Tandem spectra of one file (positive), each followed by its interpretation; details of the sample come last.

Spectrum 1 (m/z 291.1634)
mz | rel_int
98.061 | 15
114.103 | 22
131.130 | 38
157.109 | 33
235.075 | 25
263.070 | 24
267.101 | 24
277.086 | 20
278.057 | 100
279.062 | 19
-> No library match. Formula: undetermined. Small ions: 131.130 C5H15N4+. tR 219 s.

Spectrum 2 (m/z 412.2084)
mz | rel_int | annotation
86.099 | 6 | 
104.107 | 24 | C5H14NO+
109.102 | 4 | 
125.001 | 7 | C2H6O4P+
184.073 | 100 | C5H15NO4P+
185.078 | 8 | 
229.146 | 7 | 
258.106 | 3 | 
394.192 | 4 | 
412.209 | 16 | precursor
-> A weak lead: LPC 9:1;O, C17H34NO8P, [M+H]+. Estimated probability 0.51. tR 210 s.

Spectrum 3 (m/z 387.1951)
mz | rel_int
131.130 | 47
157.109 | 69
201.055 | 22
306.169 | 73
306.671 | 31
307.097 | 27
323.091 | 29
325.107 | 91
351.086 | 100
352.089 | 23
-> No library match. Formula: undetermined. Small ions: 131.130 C5H15N4+. tR 199 s.

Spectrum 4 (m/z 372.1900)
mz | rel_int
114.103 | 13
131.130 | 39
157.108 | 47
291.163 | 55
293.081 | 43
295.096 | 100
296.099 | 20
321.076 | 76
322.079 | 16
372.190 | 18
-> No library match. Formula: undetermined. Small ions: 157.108 C6H13N4O+, 131.130 C5H15N4+, 114.103 C5H12N3+. tR 194 s.

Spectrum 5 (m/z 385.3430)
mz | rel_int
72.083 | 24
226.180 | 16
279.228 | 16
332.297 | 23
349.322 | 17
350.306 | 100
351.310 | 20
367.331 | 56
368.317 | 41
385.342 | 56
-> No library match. Formula: undetermined. Losses from the precursor: NH3 to 368.317, H2O + NH3 to 350.306, 2 H2O to 349.322. tR 314 s.

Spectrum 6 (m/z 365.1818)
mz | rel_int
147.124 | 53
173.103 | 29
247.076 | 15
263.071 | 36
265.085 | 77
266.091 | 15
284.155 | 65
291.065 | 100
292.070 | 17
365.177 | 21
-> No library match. Formula: undetermined. Small ions: 173.103 C6H13N4O2+, 147.124 C5H15N4O+. tR 193 s.

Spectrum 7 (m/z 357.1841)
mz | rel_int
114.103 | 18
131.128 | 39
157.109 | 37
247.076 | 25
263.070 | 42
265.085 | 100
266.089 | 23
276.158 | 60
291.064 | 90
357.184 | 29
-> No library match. Formula: undetermined. Small ions: 157.109 C6H13N4O+, 114.103 C5H12N3+. tR 186 s.

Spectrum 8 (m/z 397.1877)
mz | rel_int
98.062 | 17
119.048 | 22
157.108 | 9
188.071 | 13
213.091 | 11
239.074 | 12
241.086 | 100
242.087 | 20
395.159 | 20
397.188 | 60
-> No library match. Candidate ion formulas, none certain: C21H25N4O4+ (55% of fragment height). tR 230 s.

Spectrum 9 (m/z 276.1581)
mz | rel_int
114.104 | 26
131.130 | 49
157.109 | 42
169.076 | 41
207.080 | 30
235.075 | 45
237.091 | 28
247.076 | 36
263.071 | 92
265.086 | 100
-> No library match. Formula: undetermined. Small ions: 157.109 C6H13N4O+, 131.130 C5H15N4+. tR 219 s.

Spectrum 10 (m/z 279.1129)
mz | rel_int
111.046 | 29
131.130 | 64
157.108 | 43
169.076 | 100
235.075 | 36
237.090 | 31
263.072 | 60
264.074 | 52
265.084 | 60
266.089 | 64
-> Ion formula probably C17H15N2O2+. Some main peaks are unassigned, so the spectrum may be mixed. tR 220 s.

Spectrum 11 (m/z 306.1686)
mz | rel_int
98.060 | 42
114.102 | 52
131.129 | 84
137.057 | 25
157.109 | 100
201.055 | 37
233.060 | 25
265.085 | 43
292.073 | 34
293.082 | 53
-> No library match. Formula: undetermined. Small ions: 157.109 C6H13N4O+, 131.129 C5H15N4+, 98.060 C5H8NO+. tR 222 s.

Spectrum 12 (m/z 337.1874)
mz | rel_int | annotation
114.103 | 6 | C5H12N3+
119.050 | 11 | C8H7O+
147.044 | 13 | C9H7O2+
175.039 | 57 | C10H7O3+
175.124 | 6 | C11H15N2+
176.044 | 8 | 
181.099 | 5 | 
207.065 | 100 | C11H11O4+
208.068 | 12 | 
337.186 | 15 | precursor
-> [M+H]+ of C16H24N4O4; best candidate, uncertain: Sinapoylagmatine, COc1cc(C=CC(=O)NCCCCN=C(N)N)cc(OC)c1O. Estimated probability 0.65. tR 199 s.
Candidates for C16H24N4O4 [M+H]+, with the chance of each: Sinapoylagmatine, COc1cc(C=CC(=O)NCCCCN=C(N)N)cc(OC)c1O, p=0.65; none of these, p=0.35

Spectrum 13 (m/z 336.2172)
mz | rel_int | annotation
151.008 | 4 | 
261.041 | 6 | 
292.155 | 7 | C16H22NO4+ loss of C3H8
293.163 | 41 | C16H23NO4+•
294.169 | 7 | 
318.206 | 7 | C19H28NO3+ loss of H2O
334.143 | 7 | 
336.218 | 100 | precursor
-> Ion formula probably C19H30NO4+. Estimated probability 0.66. tR 240 s.

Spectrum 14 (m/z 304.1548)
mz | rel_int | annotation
187.065 | 14 | 
188.070 | 13 | 
197.088 | 8 | 
206.081 | 15 | 
225.079 | 23 | C14H11NO2+•
226.083 | 12 | 
230.080 | 9 | 
268.132 | 22 | 
286.144 | 100 | C17H20NO3+ loss of H2O
287.145 | 16 | 
-> Ion C17H22NO4+, likely [M+H]+ of C17H21NO4; structure open. Estimated probability 0.87. tR 330 s.
Candidates for C17H21NO4 [M+H]+, with the chance of each: Hydromorphinol, CN1CCC23c4c5ccc(O)c4OC2C(O)CCC3(O)C1C5, p=0.32; nor-6-Oxycodol, COc1ccc2c3c1OC1C(O)CCC4(O)C(C2)NCCC314, p=0.04; none of these, p=0.64

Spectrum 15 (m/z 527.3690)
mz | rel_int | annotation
150.092 | 18 | C9H12NO+
175.149 | 12 | C13H19+
330.280 | 17 | C22H36NO+
425.317 | 100 | C27H41N2O2+
426.321 | 35 | 
437.317 | 8 | C28H41N2O2+ loss of H10O5
455.326 | 18 | C25H45NO6+•
473.336 | 8 | 
491.349 | 8 | C28H47N2O5+ loss of 2 H2O
509.359 | 13 | C28H49N2O6+ loss of H2O
-> Ion C28H51N2O7+, likely [M+H]+ of C28H50N2O7; structure open. Estimated probability 0.85. tR 335 s.

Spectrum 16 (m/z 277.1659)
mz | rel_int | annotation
92.050 | 6 | C6H6N+
108.044 | 12 | C6H6NO+
119.049 | 13 | C8H7O+
124.087 | 19 | C6H10N3+
147.044 | 100 | C9H7O2+
148.048 | 8 | 
156.012 | 12 | 
204.044 | 12 | 
213.113 | 4 | 
218.115 | 5 | 
-> [M+H]+ of C14H20N4O2; best candidate, uncertain: Coumaroyl agmatine, NC(N)=NCCCCNC(=O)C=Cc1ccc(O)cc1. Estimated probability 0.67. tR 176 s.
Candidates for C14H20N4O2 [M+H]+, with the chance of each: Coumaroyl agmatine, NC(N)=NCCCCNC(=O)C=Cc1ccc(O)cc1, p=0.67; none of these, p=0.33

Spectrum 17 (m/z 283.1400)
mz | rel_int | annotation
132.080 | 9 | C9H10N+
134.097 | 40 | C9H12N+
135.030 | 8 | C5H3N4O+
136.062 | 100 | C4H10NO4+
137.064 | 10 | 
150.077 | 13 | C5H12NO4+
152.057 | 60 | 
153.060 | 7 | 
162.092 | 16 | C10H12NO+
178.086 | 8 | 
-> Ion C12H19N4O4+, likely [M+H]+ of C12H18N4O4; structure open. Class: Carboxylic acids and derivatives. A better scan would help confirm this. Estimated probability 0.87. tR 28 s.

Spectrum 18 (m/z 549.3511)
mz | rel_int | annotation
104.108 | 3 | 
184.074 | 13 | C10H11NNaO+
387.211 | 3 | 
387.297 | 16 | 
388.303 | 8 | 
429.309 | 100 | C24H42N2NaO3+
430.312 | 29 | 
431.322 | 6 | 
513.330 | 5 | 
549.351 | 54 | precursor
-> Ion C28H50N2NaO7+, likely [M+Na]+ of C28H50N2O7; structure open. Another ion of the same compound would help confirm this. Estimated probability 0.80. tR 334 s.

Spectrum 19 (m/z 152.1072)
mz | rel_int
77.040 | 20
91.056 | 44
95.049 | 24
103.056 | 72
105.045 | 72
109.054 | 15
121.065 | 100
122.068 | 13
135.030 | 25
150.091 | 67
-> Ion formula probably C9H14NO+. May be an in-source fragment. tR 26 s.

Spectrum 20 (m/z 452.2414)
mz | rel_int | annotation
86.098 | 5 | C5H12N+
104.107 | 22 | C5H14NO+
123.117 | 3 | 
124.999 | 9 | 
184.074 | 100 | C5H15NO4P+
185.076 | 8 | 
269.173 | 5 | 
434.233 | 4 | 
450.219 | 3 | 
452.242 | 19 | precursor
-> A weak lead: LPC 12:2;O, C20H38NO8P, [M+H]+. Estimated probability 0.80. tR 265 s.

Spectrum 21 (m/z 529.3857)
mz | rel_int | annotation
150.090 | 11 | 
332.293 | 18 | 
349.316 | 7 | 
425.312 | 8 | 
427.332 | 100 | C27H43N2O2+
428.337 | 23 | 
457.343 | 12 | C28H45N2O3+ loss of H8O4
475.356 | 12 | C28H47N2O4+ loss of 3 H2O
493.364 | 9 | C28H49N2O5+ loss of 2 H2O
511.375 | 12 | C28H51N2O6+ loss of H2O
-> Ion formula probably C28H53N2O7+. Estimated probability 0.69. tR 329 s.

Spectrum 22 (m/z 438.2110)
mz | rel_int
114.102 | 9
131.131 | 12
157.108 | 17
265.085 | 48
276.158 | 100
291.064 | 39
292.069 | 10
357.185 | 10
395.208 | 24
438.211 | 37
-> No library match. Formula: undetermined. Losses from the precursor: C6H10O5 to 276.158. Small ions: 157.108 C6H13N4O+. tR 195 s.

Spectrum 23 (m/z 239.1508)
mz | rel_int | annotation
108.045 | 4 | C6H6NO+
119.061 | 8 | C7H7N2+
134.097 | 100 | C9H12N+
135.099 | 11 | 
161.109 | 18 | 
162.093 | 4 | 
164.067 | 3 | 
164.982 | 3 | 
180.102 | 4 | 
221.136 | 6 | 
-> Ion formula probably C11H19N4O2+. The call may need more than this one scan. Estimated probability 0.69. tR 66 s.

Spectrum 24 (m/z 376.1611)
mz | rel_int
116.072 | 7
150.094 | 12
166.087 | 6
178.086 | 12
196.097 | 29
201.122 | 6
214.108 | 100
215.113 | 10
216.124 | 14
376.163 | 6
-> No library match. Candidate ion formulas, none certain: C17H30NO4S2+ (60% of fragment height). Losses from the precursor: C6H10O5 to 214.108, C6H12O6 to 196.097. Small ions: 166.087 C9H12NO2+. tR 39 s.

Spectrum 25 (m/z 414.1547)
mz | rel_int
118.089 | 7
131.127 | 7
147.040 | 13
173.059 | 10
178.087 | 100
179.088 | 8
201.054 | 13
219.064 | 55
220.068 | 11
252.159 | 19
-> Ion formula probably C22H24NO7+. A better scan would help confirm this. tR 195 s.

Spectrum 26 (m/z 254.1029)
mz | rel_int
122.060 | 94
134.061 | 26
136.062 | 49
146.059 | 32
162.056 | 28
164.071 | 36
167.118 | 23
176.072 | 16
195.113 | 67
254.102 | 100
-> Composition C12H16NO5+; not identified further. A better scan would help confirm this. tR 26 s.

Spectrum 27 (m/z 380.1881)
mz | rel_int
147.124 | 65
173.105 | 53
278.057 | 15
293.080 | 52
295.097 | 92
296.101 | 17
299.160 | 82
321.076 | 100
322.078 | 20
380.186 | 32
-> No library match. Formula: undetermined. Small ions: 147.124 C5H15N4O+. tR 191 s.

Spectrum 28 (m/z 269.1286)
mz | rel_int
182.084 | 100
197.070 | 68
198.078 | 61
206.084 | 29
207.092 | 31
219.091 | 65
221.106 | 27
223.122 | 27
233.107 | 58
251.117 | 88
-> Ion formula probably C16H17N2O2+. Another ion of the same compound would help confirm this. tR 214 s.

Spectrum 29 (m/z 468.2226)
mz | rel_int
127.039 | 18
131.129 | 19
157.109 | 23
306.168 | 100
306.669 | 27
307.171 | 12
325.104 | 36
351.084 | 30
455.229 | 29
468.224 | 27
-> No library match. Formula: undetermined. Small ions: 157.109 C6H13N4O+, 131.129 C5H15N4+, 127.039 C6H7O3+. tR 199 s.

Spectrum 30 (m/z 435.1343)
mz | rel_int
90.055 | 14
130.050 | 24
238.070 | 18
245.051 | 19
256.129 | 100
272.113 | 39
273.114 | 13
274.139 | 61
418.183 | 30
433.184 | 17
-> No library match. Formula: undetermined. Small ions: 130.050 C5H8NO3+, 90.055 C3H8NO2+. tR 15 s.

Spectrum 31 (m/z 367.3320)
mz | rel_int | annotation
72.083 | 14 | 
95.086 | 4 | C7H11+
107.086 | 3 | 
121.101 | 3 | 
135.118 | 4 | 
243.209 | 4 | 
332.295 | 100 | C22H38NO+ loss of H2O + NH3
333.298 | 16 | 
349.322 | 45 | C22H41N2O+ loss of H2O
350.326 | 9 | 
-> Ion C22H43N2O2+, likely [M+H]+ of C22H42N2O2; structure open. Estimated probability 0.84. tR 337 s.

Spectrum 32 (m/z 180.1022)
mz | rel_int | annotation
103.055 | 14 | C8H7+ loss of C2H7NO2
105.046 | 11 | 
121.066 | 43 | C8H9O+ loss of C2H5NO
133.053 | 37 | C8H7NO+•
134.098 | 13 | 
138.057 | 10 | 
144.079 | 11 | 
147.067 | 18 | 
162.093 | 26 | C10H12NO+ loss of H2O
180.102 | 100 | precursor
-> Ion C10H14NO2+, likely [M+H]+ of C10H13NO2; structure open. A better scan would help confirm this. Estimated probability 0.77. tR 27 s.

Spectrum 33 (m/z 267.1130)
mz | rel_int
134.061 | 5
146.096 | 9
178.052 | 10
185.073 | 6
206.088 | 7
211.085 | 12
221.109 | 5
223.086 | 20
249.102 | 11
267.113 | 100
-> Composition C16H15N2O2+; not identified further. tR 204 s.

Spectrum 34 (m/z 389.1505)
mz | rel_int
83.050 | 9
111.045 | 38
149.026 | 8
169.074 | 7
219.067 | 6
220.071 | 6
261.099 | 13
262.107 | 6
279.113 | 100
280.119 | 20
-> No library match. Formula: undetermined. Small ions: 111.045 C6H7O2+, 83.050 C5H7O+. tR 243 s.

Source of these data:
Source given for the study: food metagenome
Mass spectrometer: maXis
Preparation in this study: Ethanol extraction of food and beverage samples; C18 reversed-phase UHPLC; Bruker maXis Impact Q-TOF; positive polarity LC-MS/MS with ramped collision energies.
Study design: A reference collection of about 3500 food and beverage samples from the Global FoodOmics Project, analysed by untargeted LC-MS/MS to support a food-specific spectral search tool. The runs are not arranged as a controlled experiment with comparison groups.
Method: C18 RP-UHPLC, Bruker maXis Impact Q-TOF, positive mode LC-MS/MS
Extract: ethanol
Material: food and beverage
Project: Global Foodomics dataset 3500
Repository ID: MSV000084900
